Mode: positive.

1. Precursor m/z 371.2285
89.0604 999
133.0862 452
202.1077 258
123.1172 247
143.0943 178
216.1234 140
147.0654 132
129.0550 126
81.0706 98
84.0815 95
Tentative composition C16H35O9+. This ion alone may not settle the call. It comes off at 2.7 min.
Assigned peaks: 81.0706 C6H9+; 89.0604 C4H9O2+; 123.1172 C9H15+; 129.0550 C6H9O3+; 133.0862 C6H13O3+; 147.0654 C6H11O4+

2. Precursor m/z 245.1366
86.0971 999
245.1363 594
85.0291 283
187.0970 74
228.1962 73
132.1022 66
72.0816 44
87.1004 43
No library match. No confident formula. Low-mass fragments fit 86.0971 C5H12N+. It comes off at 2.7 min.

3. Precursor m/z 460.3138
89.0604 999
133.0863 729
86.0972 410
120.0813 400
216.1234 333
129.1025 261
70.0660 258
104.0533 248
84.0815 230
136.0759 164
Tentative composition C21H42N5O6+. The call may need more than this one scan. It comes off at 2.7 min.
Assigned peaks: 70.0660 C4H8N+; 84.0815 C5H10N+; 86.0972 C5H12N+; 120.0813 C8H10N+; 129.1025 C6H13N2O+; 136.0759 C8H10NO+; 216.1234 C10H18NO4+

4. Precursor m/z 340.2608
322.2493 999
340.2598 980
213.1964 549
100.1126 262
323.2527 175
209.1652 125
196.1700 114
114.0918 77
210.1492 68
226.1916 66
Likely formula C18H33N3O3 ([M+H]+, ion C18H34N3O3+). It comes off at 2.8 min.
Assigned peaks: 100.1126 C6H14N+; 114.0918 C6H12NO+; 196.1700 C12H22NO+ (loss of C6H12N2O2); 209.1652 C12H21N2O+ (loss of C6H13NO2); 210.1492 C12H20NO2+ (loss of C6H14N2O); 213.1964 C12H25N2O+ (loss of C6H9NO2); 226.1916 C12H24N3O+ (loss of C6H10O2); 322.2493 C18H32N3O2+ (loss of H2O); 340.2598 C18H34N3O3+ (precursor)
Candidates for C18H33N3O3 [M+H]+, with the chance of each: O=C1CCCCCNC(=O)CCCCC(=O)NCCCCCCN1 (in silico): 0.17; O=C1CCCCCNC(=O)CCCCCNC(=O)CCCCCN1: 0.12; other: 0.71

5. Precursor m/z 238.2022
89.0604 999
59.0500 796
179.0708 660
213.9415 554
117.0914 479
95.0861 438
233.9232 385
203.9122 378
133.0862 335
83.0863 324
Tentative composition C11H28NO4+. The call may need more than this one scan. It comes off at 2.8 min.
Assigned peaks: 59.0500 C3H7O+ (loss of C8H21NO3); 83.0863 C6H11+ (loss of C5H17NO4); 89.0604 C4H9O2+ (loss of C7H19NO2); 95.0861 C7H11+ (loss of C4H17NO4); 117.0914 C6H13O2+ (loss of C5H15NO2)

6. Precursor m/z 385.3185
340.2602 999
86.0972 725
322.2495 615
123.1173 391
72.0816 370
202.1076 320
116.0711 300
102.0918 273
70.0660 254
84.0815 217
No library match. No confident formula. Low-mass fragments fit 123.1173 C9H15+, 116.0711 C5H10NO2+, 102.0918 C5H12NO+, 86.0972 C5H12N+, 84.0815 C5H10N+, 72.0816 C4H10N+, 70.0660 C4H8N+. It comes off at 2.8 min.

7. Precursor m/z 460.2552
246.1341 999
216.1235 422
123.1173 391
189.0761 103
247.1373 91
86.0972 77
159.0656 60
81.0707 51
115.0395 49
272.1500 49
Likely formula C22H37NO9 ([M+H]+, ion C22H38NO9+). It comes off at 2.8 min.
Assigned peaks: 81.0707 C6H9+; 86.0972 C5H12N+; 115.0395 C5H7O3+; 123.1173 C9H15+; 159.0656 C7H11O4+; 189.0761 C8H13O5+; 216.1235 C10H18NO4+; 246.1341 C11H20NO5+; 272.1500 C13H22NO5+ (loss of C9H16O4)
Candidates for C22H37NO9 [M+H]+, with the chance of each: COC(=O)CCC(=O)OC1CC(C)(C)N(CCOC(=O)CCC(=O)OCCO)C(C)(C)C1 (in silico): 0.20; other: 0.80

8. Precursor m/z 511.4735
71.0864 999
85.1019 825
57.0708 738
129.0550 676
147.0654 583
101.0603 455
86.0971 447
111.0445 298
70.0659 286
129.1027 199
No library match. No confident formula. Low-mass fragments fit 129.1027 C6H13N2O+, 129.0550 C6H9O3+, 111.0445 C6H7O2+, 101.0603 C5H9O2+, 86.0971 C5H12N+, 85.1019 C6H13+, 71.0864 C5H11+, 70.0659 C4H8N+, 57.0708 C4H9+. It comes off at 2.8 min.

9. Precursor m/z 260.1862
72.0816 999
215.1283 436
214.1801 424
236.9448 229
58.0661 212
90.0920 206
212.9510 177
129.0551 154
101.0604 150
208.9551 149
Tentative composition C13H26NO4+. It comes off at 2.8 min.
Assigned peaks: 58.0661 C3H8N+; 72.0816 C4H10N+ (loss of C9H16O4); 90.0920 C4H12NO+ (loss of C9H14O3); 101.0604 C5H9O2+ (loss of C8H17NO2); 129.0551 C6H9O3+ (loss of C7H17NO); 215.1283 C11H19O4+ (loss of C2H7N)

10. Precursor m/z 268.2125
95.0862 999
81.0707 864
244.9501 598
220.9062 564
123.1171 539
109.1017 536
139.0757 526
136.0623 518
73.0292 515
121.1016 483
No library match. No confident formula. It comes off at 2.9 min.

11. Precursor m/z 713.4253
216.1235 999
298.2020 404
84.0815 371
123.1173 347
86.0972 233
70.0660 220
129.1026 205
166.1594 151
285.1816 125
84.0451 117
Tentative composition C36H61N2O12+. It comes off at 2.9 min.
Assigned peaks: 70.0660 C4H8N+; 84.0451 C4H6NO+; 84.0815 C5H10N+; 86.0972 C5H12N+; 123.1173 C9H15+; 129.1026 C6H13N2O+; 166.1594 C11H20N+; 216.1235 C10H18NO4+; 285.1816 C14H25N2O4+; 298.2020 C16H28NO4+

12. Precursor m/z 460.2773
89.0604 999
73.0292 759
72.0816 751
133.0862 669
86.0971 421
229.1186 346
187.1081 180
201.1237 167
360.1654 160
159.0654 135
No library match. No confident formula. Low-mass fragments fit 89.0604 C4H9O2+, 86.0971 C5H12N+, 73.0292 C3H5O2+, 72.0816 C4H10N+. It comes off at 2.9 min.

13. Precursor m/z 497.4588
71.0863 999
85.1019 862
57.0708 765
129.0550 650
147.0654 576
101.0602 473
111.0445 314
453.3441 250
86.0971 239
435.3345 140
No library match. No confident formula. Low-mass fragments fit 129.0550 C6H9O3+, 111.0445 C6H7O2+, 101.0602 C5H9O2+, 86.0971 C5H12N+, 85.1019 C6H13+, 71.0863 C5H11+, 57.0708 C4H9+. It comes off at 2.9 min.

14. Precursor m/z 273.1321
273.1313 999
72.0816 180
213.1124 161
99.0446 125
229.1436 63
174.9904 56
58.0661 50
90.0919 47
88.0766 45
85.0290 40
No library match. No confident formula. Precursor loses CO2 to 229.1436, C2H4O2 to 213.1124. Low-mass fragments fit 99.0446 C5H7O2+, 90.0919 C4H12NO+, 88.0766 C4H10NO+, 85.0290 C4H5O2+, 72.0816 C4H10N+, 58.0661 C3H8N+. It comes off at 2.9 min.

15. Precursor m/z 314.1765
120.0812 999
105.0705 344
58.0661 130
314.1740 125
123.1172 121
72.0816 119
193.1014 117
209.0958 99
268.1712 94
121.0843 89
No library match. Candidate ion formulas, none certain: C19H24NO3+ 0.80. If right, neutral C19H23NO3, [M+H]+. If C19H24NO3+: fragment formulas: 268.1712 C18H22NO+, 193.1014 C15H13+, 123.1172 C9H15+, 120.0812 C8H10N+, 105.0705 C8H9+, 72.0816 C4H10N+, 58.0661 C3H8N+. It comes off at 2.9 min.

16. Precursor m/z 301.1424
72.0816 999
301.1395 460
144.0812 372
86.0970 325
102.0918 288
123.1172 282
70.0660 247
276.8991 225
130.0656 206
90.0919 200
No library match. No confident formula. Low-mass fragments fit 144.0812 C10H10N+, 130.0656 C9H8N+, 123.1172 C9H15+, 102.0918 C5H12NO+, 90.0919 C4H12NO+, 86.0970 C5H12N+, 72.0816 C4H10N+, 70.0660 C4H8N+. It comes off at 2.9 min.

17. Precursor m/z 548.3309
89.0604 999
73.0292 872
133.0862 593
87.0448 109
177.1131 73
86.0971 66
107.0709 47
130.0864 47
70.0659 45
Likely formula C23H46O13 ([M+NH4]+, ion C23H50NO13+). Class: Carboxylic acids and derivatives. It comes off at 3.0 min.
Assigned peaks: 73.0292 C3H5O2+; 87.0448 C4H7O2+; 89.0604 C4H9O2+; 107.0709 C4H11O3+; 133.0862 C6H13O3+; 177.1131 C8H17O4+
Candidates for C23H46O13 [M+NH4]+, with the chance of each: O=COCCOCCOCCOCCOCCOCCOCCOCCOCCOCCOCCO (in silico): 0.20; other: 0.80

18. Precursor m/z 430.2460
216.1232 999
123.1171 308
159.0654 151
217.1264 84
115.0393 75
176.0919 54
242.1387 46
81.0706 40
[M+H]+ of C21H35NO8, probably COC(=O)CCC(=O)OCCN1C(C)(C)CC(OC(=O)CCC(=O)OC)CC1(C)C. Class: Carboxylic acids and derivatives. It comes off at 3.0 min.
Assigned peaks: 81.0706 C6H9+; 115.0393 C5H7O3+ (piece *C(=O)CCC(=O)OC); 123.1171 C9H15+; 159.0654 C7H11O4+ (piece *CCOC(=O)CCC(=O)OC); 176.0919 C7H14NO4+; 216.1232 C10H18NO4+
Candidates for C21H35NO8 [M+H]+, with the chance of each: COC(=O)CCC(=O)OCCN1C(C)(C)CC(OC(=O)CCC(=O)OC)CC1(C)C: 0.78; other: 0.22

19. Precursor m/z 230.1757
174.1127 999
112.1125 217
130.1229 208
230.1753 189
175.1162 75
[M+H]+ of C12H23NO3, probably Icaridin, CCC(C)OC(=O)N1CCCCC1CCO. Class: Piperidines. It comes off at 3.0 min.
Assigned peaks: 112.1125 C7H14N+ (loss of C5H10O3); 130.1229 C7H16NO+ (piece *N1CCCCC1CCO); 174.1127 C8H16NO3+ (piece *OC(=O)N1CCCCC1CCO); 230.1753 C12H24NO3+ (precursor)
Candidates for C12H23NO3 [M+H]+, with the chance of each: Icaridin, CCC(C)OC(=O)N1CCCCC1CCO: 0.81; other: 0.19

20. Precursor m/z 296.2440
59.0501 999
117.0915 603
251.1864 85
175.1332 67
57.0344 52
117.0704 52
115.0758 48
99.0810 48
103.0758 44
Tentative composition C14H34NO5+. It comes off at 3.0 min.
Assigned peaks: 57.0344 C3H5O+; 59.0501 C3H7O+; 99.0810 C6H11O+ (loss of C8H23NO4); 103.0758 C5H11O2+ (loss of C9H23NO3); 115.0758 C6H11O2+ (loss of C8H23NO3); 117.0704 C9H9+ (loss of C5H25NO5); 117.0915 C6H13O2+ (loss of C8H21NO3); 251.1864 C12H27O5+ (loss of C2H7N)
Candidates for C14H30O5 [M+NH4]+, with the chance of each: CCOCC(C)OCC(C)OCC(C)OCC(C)O: 0.06; 2-[2-[2-(2-ethoxypropoxy)propoxy]propoxy]propan-1-ol, CCOC(C)COC(C)COC(C)COC(C)CO: 0.04; other: 0.90

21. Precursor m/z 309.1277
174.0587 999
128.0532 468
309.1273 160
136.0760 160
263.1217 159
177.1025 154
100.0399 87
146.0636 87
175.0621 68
[M+H]+ of C15H20N2O3S, probably benzylpenilloic acid, CC1(C)SC(CNC(=O)Cc2ccccc2)NC1C(=O)O. Class: Carboxylic acids and derivatives. It comes off at 3.0 min.
Assigned peaks: 100.0399 C4H6NO2+; 128.0532 C6H10NS+ (loss of C9H11NO3); 136.0760 C8H10NO+ (piece *NC(=O)Cc1ccccc1); 146.0636 C6H12NOS+ (loss of C9H9NO2); 174.0587 C7H12NO2S+ (piece *CC1NC(C(=O)O)C(C)(C)S1); 177.1025 C10H13N2O+ (loss of C5H8O2S); 263.1217 C14H19N2OS+ (loss of CH2O2); 309.1273 C15H21N2O3S+ (precursor)
Candidates for C15H20N2O3S [M+H]+, with the chance of each: benzylpenilloic acid, CC1(C)SC(CNC(=O)Cc2ccccc2)NC1C(=O)O: 0.77; other: 0.23

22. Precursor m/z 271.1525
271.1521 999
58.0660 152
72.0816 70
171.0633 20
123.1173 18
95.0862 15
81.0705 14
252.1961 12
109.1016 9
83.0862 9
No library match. No confident formula. Low-mass fragments fit 123.1173 C9H15+, 109.1016 C8H13+, 95.0862 C7H11+, 83.0862 C6H11+, 81.0705 C6H9+, 72.0816 C4H10N+, 58.0660 C3H8N+. It comes off at 3.0 min.

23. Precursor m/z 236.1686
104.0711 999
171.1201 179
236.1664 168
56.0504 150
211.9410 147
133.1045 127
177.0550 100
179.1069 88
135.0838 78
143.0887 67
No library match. Candidate ion formulas, none certain: C11H26NO2S+ 0.54. If right, neutral C11H25NO2S, [M+H]+. If C11H26NO2S+: peaks explained: 171.1201 C10H19S+, 143.0887 C8H15S+, 135.0838 C6H15OS+, 133.1045 C7H17S+, 104.0711 C4H10NO2+, 56.0504 C3H6N+. It comes off at 3.1 min.

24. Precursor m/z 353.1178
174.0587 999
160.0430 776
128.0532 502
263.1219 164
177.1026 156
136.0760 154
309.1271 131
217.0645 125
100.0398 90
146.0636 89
[M+H]+ of C16H20N2O5S; best candidate, uncertain: Benzylpenicilloic acid, CC1(C)SC(C(NC(=O)Cc2ccccc2)C(=O)O)NC1C(=O)O. Class: Carboxylic acids and derivatives. It comes off at 3.1 min.
Assigned peaks: 100.0398 C4H6NO2+; 128.0532 C6H10NS+; 136.0760 C8H10NO+; 146.0636 C6H12NOS+; 160.0430 C6H10NO2S+ (loss of C10H11NO3); 174.0587 C7H12NO2S+ (loss of C9H9NO3); 177.1026 C10H13N2O+ (loss of C6H8O4S); 217.0645 C8H13N2O3S+ (loss of C8H8O2); 263.1219 C14H19N2OS+ (loss of C2H2O4); 309.1271 C15H21N2O3S+ (loss of CO2)
Candidates for C16H20N2O5S [M+H]+, with the chance of each: Benzylpenicilloic acid, CC1(C)SC(C(NC(=O)Cc2ccccc2)C(=O)O)NC1C(=O)O: 0.68; CC1(C)C(C(=O)O)N2C(=O)C(NC(=O)Cc3ccccc3)C2[SH]1O: 0.07; other: 0.25

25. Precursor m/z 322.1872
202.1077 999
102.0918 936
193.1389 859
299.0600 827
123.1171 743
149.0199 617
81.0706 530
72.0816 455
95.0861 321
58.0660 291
Tentative composition C14H28NO7+. The call may need more than this one scan. It comes off at 3.1 min.
Assigned peaks: 81.0706 C6H9+; 95.0861 C7H11+; 123.1171 C9H15+ (loss of C5H13NO7); 202.1077 C9H16NO4+ (loss of C5H12O3)

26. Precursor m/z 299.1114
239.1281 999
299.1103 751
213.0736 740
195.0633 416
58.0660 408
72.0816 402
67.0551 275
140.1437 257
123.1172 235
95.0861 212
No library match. No confident formula. Low-mass fragments fit 123.1172 C9H15+, 95.0861 C7H11+, 72.0816 C4H10N+, 67.0551 C5H7+, 58.0660 C3H8N+. It comes off at 3.1 min.

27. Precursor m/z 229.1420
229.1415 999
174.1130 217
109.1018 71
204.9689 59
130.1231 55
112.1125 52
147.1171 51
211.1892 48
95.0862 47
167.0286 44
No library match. No confident formula. Low-mass fragments fit 112.1125 C7H14N+. It comes off at 3.1 min.

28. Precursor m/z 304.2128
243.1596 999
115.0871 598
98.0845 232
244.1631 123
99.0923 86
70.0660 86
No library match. No confident formula. Low-mass fragments fit 115.0871 C5H11N2O+, 99.0923 C5H11N2+, 70.0660 C4H8N+. It comes off at 3.1 min.

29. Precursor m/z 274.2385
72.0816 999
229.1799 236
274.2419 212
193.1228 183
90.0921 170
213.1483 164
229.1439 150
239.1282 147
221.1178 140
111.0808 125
Tentative composition C15H32NO3+. It comes off at 3.1 min.
Assigned peaks: 72.0816 C4H10N+; 90.0921 C4H12NO+ (loss of C11H20O2); 111.0808 C7H11O+ (loss of C8H21NO2); 274.2419 C15H32NO3+ (precursor)

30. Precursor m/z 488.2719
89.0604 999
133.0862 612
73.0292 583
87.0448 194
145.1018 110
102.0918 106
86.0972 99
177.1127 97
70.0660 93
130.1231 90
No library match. Candidate ion formulas, none certain: C20H42NO12+ 0.65. If C20H42NO12+: peaks explained: 177.1127 C8H17O4+, 145.1018 C11H13+, 133.0862 C6H13O3+, 89.0604 C4H9O2+, 87.0448 C4H7O2+, 73.0292 C3H5O2+. It comes off at 3.1 min.

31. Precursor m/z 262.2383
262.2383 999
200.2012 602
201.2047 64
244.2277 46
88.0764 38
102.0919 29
[M+H]+ of C14H31NO3; best candidate, uncertain: 2-[2-(2-hydroxyethoxy)ethyl-octylamino]ethanol, CCCCCCCCN(CCO)CCOCCO. Class: Organonitrogen compounds. It comes off at 3.2 min.
Assigned peaks: 88.0764 C4H10NO+ (loss of C10H22O2); 102.0919 C5H12NO+ (loss of C9H20O2); 200.2012 C12H26NO+ (loss of C2H6O2); 244.2277 C14H30NO2+ (loss of H2O); 262.2383 C14H32NO3+ (precursor)
Candidates for C14H31NO3 [M+H]+, with the chance of each: 2-[2-(2-hydroxyethoxy)ethyl-octylamino]ethanol, CCCCCCCCN(CCO)CCOCCO: 0.69; other: 0.31

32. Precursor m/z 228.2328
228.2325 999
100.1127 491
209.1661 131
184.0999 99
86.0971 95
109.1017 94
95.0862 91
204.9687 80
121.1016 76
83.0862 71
Tentative composition C14H30NO+. It comes off at 3.2 min.
Assigned peaks: 83.0862 C6H11+ (loss of C8H19NO); 86.0971 C5H12N+ (loss of C9H18O); 95.0862 C7H11+ (loss of C7H19NO); 100.1127 C6H14N+ (loss of C8H16O); 109.1017 C8H13+ (loss of C6H17NO); 121.1016 C9H13+ (loss of C5H17NO); 228.2325 C14H30NO+ (precursor)

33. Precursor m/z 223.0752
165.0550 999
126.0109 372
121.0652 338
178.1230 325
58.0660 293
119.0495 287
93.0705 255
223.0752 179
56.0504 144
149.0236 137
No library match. No confident formula. Low-mass fragments fit 121.0652 C8H9O+, 93.0705 C7H9+, 58.0660 C3H8N+, 56.0504 C3H6N+. It comes off at 3.2 min.

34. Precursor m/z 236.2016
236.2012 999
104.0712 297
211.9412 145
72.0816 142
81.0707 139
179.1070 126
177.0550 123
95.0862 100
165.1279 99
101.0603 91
Tentative composition C15H26NO+. The call may need more than this one scan. It comes off at 3.2 min.
Assigned peaks: 81.0707 C6H9+ (loss of C9H17NO); 95.0862 C7H11+ (loss of C8H15NO); 165.1279 C11H17O+ (loss of C4H9N); 236.2012 C15H26NO+ (precursor)

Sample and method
Organism or sample type: Mus musculus
MS platform: Q Exactive Plus
Study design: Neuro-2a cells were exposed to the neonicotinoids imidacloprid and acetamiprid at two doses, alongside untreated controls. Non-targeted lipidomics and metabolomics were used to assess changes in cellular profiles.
Sample metadata: strain: Neuro-2a; treatment: acetamiprid; material: cells
Project: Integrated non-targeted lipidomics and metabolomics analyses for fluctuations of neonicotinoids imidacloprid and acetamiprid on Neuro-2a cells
